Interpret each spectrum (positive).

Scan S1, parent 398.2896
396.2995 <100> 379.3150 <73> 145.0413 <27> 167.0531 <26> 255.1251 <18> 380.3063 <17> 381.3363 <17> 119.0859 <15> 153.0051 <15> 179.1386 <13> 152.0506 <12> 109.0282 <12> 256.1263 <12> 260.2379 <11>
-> Small ions: 119.0859 C9H11+. tR 431 s.

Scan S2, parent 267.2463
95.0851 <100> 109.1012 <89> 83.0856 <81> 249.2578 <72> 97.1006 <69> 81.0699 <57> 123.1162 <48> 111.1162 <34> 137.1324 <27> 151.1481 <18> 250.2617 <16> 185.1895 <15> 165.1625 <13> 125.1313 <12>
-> Not annotated. tR 437 s.

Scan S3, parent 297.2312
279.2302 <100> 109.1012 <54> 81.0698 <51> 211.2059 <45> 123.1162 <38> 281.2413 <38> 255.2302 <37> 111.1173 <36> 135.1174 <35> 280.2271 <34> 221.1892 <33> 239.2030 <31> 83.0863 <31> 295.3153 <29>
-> Small ions: 135.1174 C10H15+, 123.1162 C9H15+, 111.1173 C8H15+, 109.1012 C8H13+, 83.0863 C6H11+, 81.0698 C6H9+. tR 437 s.

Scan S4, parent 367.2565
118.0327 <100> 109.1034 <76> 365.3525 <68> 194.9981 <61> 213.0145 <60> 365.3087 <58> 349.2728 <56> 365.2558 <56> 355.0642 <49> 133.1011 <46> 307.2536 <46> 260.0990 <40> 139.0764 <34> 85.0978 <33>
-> Small ions: 133.1011 C10H13+. tR 437 s.

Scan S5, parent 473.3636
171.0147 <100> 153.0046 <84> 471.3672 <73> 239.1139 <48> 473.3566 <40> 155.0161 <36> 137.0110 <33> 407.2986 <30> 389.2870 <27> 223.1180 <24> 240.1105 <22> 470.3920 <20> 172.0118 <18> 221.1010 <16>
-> Ion formula probably C30H49O4+. This scan alone may not settle the call. Much of the strong signal is not assigned to this ion. tR 437 s.

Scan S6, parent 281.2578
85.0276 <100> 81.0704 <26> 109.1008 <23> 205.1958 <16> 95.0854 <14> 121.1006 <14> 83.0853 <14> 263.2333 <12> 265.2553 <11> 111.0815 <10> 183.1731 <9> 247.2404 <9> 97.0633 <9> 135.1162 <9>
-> Small ions: 135.1162 C10H15+, 121.1006 C9H13+, 109.1008 C8H13+, 95.0854 C7H11+, 83.0853 C6H11+, 81.0704 C6H9+. tR 438 s.

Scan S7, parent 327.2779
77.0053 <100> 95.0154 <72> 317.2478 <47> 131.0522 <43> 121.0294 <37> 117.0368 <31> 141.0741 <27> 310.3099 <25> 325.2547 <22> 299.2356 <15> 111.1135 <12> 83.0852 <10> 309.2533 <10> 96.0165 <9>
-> Small ions: 83.0852 C6H11+. tR 438 s.

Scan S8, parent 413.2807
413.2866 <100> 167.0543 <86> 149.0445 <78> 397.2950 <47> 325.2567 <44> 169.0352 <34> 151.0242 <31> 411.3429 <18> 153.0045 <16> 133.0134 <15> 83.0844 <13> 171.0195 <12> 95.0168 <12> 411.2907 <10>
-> Small ions: 83.0844 C6H11+. tR 439 s.

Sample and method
MS platform: maXis
Study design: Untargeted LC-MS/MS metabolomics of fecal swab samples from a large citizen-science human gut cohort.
Run type: blank
Data set: AmericanGut3K dataset
Keywords: Fecal
